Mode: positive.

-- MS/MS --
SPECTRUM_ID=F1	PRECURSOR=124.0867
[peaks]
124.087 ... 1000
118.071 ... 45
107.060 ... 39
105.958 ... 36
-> Likely formula C6H9N3 ([M+H]+, ion C6H10N3+). Retention 9.8 min.

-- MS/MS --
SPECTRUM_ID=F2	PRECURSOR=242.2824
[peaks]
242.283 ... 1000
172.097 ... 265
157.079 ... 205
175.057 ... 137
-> Tentative composition C16H36N+. A better scan would help confirm this. Retention 9.9 min.

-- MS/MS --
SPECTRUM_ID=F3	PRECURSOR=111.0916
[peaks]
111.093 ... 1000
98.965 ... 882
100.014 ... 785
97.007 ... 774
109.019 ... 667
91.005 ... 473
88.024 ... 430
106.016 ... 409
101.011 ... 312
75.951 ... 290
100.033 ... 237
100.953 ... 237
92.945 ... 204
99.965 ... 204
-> Tentative composition C6H11N2+. A better scan would help confirm this. Some main peaks are unassigned, so the spectrum may be mixed. Retention 10.0 min.

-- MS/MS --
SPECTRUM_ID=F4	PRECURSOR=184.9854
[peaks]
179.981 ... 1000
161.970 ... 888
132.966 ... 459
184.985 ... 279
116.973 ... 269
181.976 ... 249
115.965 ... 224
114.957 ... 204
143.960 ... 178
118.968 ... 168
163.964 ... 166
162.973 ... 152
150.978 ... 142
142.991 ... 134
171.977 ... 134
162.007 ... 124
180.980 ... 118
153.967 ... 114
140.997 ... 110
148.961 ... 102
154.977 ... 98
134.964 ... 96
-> Reads as inorganic or metal-containing ion. Retention 10.0 min.

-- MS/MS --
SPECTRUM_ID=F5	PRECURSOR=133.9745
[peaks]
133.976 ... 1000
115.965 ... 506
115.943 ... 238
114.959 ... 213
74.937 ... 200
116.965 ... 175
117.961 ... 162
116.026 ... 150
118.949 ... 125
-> Reads as inorganic or metal-containing ion. A better scan would help confirm this. Retention 10.0 min.

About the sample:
Mass spectrometer: maXis
Study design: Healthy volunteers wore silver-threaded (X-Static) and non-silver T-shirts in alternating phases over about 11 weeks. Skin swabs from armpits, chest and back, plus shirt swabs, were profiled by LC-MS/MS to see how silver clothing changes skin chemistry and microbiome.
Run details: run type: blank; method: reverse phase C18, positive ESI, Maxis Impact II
Study: Lululemon clothes study
